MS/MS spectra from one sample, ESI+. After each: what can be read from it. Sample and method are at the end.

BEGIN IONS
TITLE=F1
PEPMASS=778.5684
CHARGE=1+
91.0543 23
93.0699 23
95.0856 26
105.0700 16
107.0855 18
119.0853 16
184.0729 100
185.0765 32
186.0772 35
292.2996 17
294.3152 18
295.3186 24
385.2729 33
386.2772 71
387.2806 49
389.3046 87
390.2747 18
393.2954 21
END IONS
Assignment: Small ions: 119.0853 C9H11+, 107.0855 C8H11+, 105.0700 C8H9+, 95.0856 C7H11+, 93.0699 C7H9+, 91.0543 C7H7+. Commonly read as 91.0543 (benzyl or tropylium), though other structures fit. No confident formula. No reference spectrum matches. Elutes at 56.2 min.

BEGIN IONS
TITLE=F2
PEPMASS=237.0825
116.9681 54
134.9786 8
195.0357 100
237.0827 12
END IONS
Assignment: Likely calcium adduct ion: CaC8H21O3S+. Elutes at 57.1 min.

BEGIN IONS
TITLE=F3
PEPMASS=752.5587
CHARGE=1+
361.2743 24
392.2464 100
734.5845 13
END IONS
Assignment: Best ion formula, uncertain: C43H79NO7P+. Likely class: Glycerophospholipids. Elutes at 57.2 min.
Annotated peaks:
  392.2464 C23H37O3P+•
  361.2743 C23H37O3+

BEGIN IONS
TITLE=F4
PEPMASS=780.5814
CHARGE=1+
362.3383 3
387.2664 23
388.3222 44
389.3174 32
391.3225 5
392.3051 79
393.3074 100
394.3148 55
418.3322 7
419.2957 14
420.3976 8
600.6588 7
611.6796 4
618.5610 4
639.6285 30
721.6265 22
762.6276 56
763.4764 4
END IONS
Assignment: The ion is C45H81NO7P+. The selected precursor is its M+2 isotope peak. Elutes at 57.2 min.

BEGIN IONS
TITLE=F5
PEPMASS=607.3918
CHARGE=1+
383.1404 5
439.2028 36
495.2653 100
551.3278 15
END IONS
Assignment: Ion C38H56O4P+, likely [M+H]+ of C38H55O4P; structure open. Elutes at 57.4 min.
Chance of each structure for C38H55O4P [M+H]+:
  CC(C)(C)c1ccc(OP(=O)(Oc2ccc(C(C)(C)C)cc2C(C)(C)C)Oc2ccc(C(C)(C)C)cc2C(C)(C)C)cc1 (in silico), p=0.16
  (2-tert-butylphenyl) bis(2,4-ditert-butylphenyl) phosphate, CC(C)(C)c1ccc(OP(=O)(Oc2ccccc2C(C)(C)C)Oc2ccc(C(C)(C)C)cc2C(C)(C)C)c(C(C)(C)C)c1, p=0.04
  not listed, p=0.80
Annotated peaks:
  551.3278 C34H48O4P+ (loss of C4H8)
  495.2653 C30H40O4P+ (loss of C8H16)
  439.2028 C26H32O4P+ (loss of C12H24)
  383.1404 C22H24O4P+

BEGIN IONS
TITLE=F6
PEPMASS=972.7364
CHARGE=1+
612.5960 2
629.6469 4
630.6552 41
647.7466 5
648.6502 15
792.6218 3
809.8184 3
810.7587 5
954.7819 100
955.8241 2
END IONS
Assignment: The ion is C54H102NO13+. A better scan would help confirm this. Some main peaks are unassigned, so the spectrum may be mixed. Elutes at 58.2 min.

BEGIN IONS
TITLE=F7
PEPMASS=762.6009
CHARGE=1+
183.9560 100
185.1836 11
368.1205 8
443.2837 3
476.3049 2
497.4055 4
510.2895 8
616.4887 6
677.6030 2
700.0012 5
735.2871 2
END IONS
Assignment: Best ion formula, uncertain: C42H85NO8P+. Elutes at 58.4 min.

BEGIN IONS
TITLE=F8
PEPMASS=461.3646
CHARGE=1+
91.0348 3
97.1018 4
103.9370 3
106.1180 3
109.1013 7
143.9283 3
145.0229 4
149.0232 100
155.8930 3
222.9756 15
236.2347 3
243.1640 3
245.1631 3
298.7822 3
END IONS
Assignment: Small ions: 109.1013 C8H13+. Formula candidates: C29H49O4+ (40% of fragment height). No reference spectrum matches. Elutes at 58.6 min.

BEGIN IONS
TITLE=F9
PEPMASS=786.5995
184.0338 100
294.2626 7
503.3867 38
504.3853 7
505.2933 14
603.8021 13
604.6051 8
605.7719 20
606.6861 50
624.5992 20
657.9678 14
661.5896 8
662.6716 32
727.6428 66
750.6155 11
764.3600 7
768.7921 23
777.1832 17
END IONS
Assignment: Best ion formula, uncertain: C44H85NO8P+. Elutes at 58.9 min.

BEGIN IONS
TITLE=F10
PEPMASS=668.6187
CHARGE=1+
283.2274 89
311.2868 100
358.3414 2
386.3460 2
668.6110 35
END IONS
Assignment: Best ion formula, uncertain: C41H82NO5+. Elutes at 58.9 min.

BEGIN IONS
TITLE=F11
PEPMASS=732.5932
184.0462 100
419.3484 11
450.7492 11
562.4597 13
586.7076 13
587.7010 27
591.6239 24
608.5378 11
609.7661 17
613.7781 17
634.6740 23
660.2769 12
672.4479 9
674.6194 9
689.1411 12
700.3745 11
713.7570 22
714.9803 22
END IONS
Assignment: Best ion formula, uncertain: C41H83NO7P+. A better scan would help confirm this. Elutes at 59.1 min.

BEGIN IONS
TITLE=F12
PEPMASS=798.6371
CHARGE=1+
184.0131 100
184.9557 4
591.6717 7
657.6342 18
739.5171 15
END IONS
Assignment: Best ion formula, uncertain: C46H89NO7P+. Elutes at 59.1 min.

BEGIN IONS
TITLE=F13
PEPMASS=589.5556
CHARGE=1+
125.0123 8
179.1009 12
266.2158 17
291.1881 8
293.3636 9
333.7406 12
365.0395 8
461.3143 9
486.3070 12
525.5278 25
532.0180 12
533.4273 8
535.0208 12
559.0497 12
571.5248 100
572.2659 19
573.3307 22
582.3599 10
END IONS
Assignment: The ion is C39H73O3+. A better scan would help confirm this. Elutes at 59.3 min.

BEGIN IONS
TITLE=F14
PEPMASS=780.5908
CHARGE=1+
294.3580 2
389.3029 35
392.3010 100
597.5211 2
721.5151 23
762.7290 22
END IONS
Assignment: Best ion formula, uncertain: C45H83NO7P+. Elutes at 59.3 min.

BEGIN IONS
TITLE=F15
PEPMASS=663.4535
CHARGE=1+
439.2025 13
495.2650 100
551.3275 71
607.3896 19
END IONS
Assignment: Likely Tris(2,4-di-tert-butylphenyl)phosphate, CC(C)(C)c1ccc(OP(=O)(Oc2ccc(C(C)(C)C)cc2C(C)(C)C)Oc2ccc(C(C)(C)C)cc2C(C)(C)C)c(C(C)(C)C)c1 (C42H63O4P, [M+H]+). Elutes at 59.3 min.
Chance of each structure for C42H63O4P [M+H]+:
  Tris(2,4-di-tert-butylphenyl)phosphate, CC(C)(C)c1ccc(OP(=O)(Oc2ccc(C(C)(C)C)cc2C(C)(C)C)Oc2ccc(C(C)(C)C)cc2C(C)(C)C)c(C(C)(C)C)c1, p=0.80
  tris(3,5-ditert-butylphenyl) phosphate, CC(C)(C)c1cc(OP(=O)(Oc2cc(C(C)(C)C)cc(C(C)(C)C)c2)Oc2cc(C(C)(C)C)cc(C(C)(C)C)c2)cc(C(C)(C)C)c1, p=0.04
  not listed, p=0.16
Annotated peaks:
  607.3896 C38H56O4P+ (loss of C4H8)
  551.3275 C34H48O4P+ (loss of C8H16)
  495.2650 C30H40O4P+ (loss of C12H24)
  439.2025 C26H32O4P+

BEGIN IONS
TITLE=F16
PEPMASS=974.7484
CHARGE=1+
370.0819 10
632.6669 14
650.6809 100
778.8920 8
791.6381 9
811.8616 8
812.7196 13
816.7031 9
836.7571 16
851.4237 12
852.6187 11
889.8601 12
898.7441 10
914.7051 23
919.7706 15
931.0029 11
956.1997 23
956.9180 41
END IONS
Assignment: The ion is C54H104NO13+. A better scan would help confirm this. Elutes at 59.3 min.

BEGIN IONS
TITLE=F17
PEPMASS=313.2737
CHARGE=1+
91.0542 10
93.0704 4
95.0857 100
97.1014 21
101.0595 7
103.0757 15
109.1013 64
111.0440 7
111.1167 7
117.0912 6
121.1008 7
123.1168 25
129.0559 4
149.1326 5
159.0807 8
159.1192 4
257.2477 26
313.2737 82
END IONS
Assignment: Tentatively the lipid MG 16:0 (C19H38O4, [M+H-H2O]+). Elutes at 59.5 min.
Annotated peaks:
  313.2737 C19H37O3+ precursor
  257.2477 C16H33O2+ (loss of C3H4O)
  149.1326 C11H17+ (loss of C8H20O3)
  123.1168 C9H15+ (loss of C10H22O3)
  121.1008 C9H13+ (loss of C10H24O3)
  117.0912 C6H13O2+ (loss of C13H24O)
  111.1167 C8H15+
  111.0440 C6H7O2+
  109.1013 C8H13+
  103.0757 C5H11O2+
  101.0595 C5H9O2+
  97.1014 C7H13+
  95.0857 C7H11+
  93.0704 C7H9+
  91.0542 C7H7+

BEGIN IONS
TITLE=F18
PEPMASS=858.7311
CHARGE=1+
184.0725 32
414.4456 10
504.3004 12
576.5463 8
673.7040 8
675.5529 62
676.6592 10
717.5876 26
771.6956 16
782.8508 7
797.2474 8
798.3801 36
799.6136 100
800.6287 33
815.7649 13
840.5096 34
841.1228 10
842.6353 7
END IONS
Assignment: Best ion formula, uncertain: C50H101NO7P+. Elutes at 59.5 min.

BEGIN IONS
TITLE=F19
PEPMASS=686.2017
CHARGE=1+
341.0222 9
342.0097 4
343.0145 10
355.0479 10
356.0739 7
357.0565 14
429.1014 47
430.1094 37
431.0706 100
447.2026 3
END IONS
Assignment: Reads as siloxane background ion. A better scan would help confirm this. Elutes at 59.8 min.

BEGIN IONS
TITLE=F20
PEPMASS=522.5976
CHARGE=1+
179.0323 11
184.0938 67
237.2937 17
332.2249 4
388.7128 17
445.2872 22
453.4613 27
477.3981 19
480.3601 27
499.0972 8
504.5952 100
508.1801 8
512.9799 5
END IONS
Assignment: Best ion formula, uncertain: C36H76N+. Some main peaks are unassigned, so the spectrum may be mixed. Elutes at 60.0 min.

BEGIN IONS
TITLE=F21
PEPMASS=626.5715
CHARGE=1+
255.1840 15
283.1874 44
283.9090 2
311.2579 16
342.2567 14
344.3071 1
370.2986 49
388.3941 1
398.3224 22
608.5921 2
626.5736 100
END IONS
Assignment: Best ion formula, uncertain: C38H76NO5+. Elutes at 60.1 min.

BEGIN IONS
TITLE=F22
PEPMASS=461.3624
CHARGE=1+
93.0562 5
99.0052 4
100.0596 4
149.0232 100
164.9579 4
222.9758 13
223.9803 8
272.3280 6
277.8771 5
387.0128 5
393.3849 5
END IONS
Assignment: Ion C29H49O4+, likely [M+H]+ of C29H48O4; structure open. Elutes at 60.1 min.
Chance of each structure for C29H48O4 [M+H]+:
  1-O-decyl 2-O-undecyl benzene-1,2-dicarboxylate, CCCCCCCCCCCOC(=O)c1ccccc1C(=O)OCCCCCCCCCC, p=0.15
  2-henicosoxycarbonylbenzoic acid, CCCCCCCCCCCCCCCCCCCCCOC(=O)c1ccccc1C(=O)O, p=0.05
  1-O-octyl 2-O-tridecyl benzene-1,2-dicarboxylate, CCCCCCCCCCCCCOC(=O)c1ccccc1C(=O)OCCCCCCCC, p=0.04
  not listed, p=0.76
Annotated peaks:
  149.0232 C8H5O3+

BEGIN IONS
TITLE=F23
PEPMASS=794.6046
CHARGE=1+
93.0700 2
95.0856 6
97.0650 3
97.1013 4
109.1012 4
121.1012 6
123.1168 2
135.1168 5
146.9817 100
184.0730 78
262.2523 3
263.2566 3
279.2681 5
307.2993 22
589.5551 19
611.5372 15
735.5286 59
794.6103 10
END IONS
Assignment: Tentatively the lipid PC O-36:2 (C44H86NO7P, [M+Na]+). Elutes at 60.5 min.
Annotated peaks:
  794.6103 C44H86NNaO7P+ precursor
  735.5286 C41H77NaO7P+ (loss of C3H9N)
  307.2993 C21H39O+
  279.2681 C19H35O+
  146.9817 C2H5NaO4P+
  135.1168 C10H15+
  121.1012 C9H13+
  109.1012 C8H13+
  95.0856 C7H11+

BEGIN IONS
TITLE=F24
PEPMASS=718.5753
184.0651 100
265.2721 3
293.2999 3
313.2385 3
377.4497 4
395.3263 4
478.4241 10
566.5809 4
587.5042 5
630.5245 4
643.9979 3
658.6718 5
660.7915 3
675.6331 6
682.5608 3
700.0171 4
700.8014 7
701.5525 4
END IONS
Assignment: Tentatively the lipid PC O-32:1 (C40H80NO7P, [M+H]+). A better scan would help confirm this. Elutes at 60.8 min.
Annotated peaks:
  587.5042 C38H67O4+ (loss of C2H14NO3P)
  478.4241 C30H56NO3+

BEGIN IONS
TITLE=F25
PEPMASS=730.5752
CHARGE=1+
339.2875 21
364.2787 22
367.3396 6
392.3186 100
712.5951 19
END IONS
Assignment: The ion is C41H81NO7P+. Likely class: Glycerophospholipids. A better scan would help confirm this. Elutes at 61.0 min.

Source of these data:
Organism: Homo sapiens
Mass spectrometer: LTQ Orbitrap Velos
Sample: method: lipidomics LC-MS/MS, positive mode, C18 column, LTQ Orbitrap Velos; time: 0 h; treatment: mock infection; material: cultured lung cells, lipid extract; extract: MPLEx chloroform/methanol, organic phase (lipids); strain: Calu-3
Dataset: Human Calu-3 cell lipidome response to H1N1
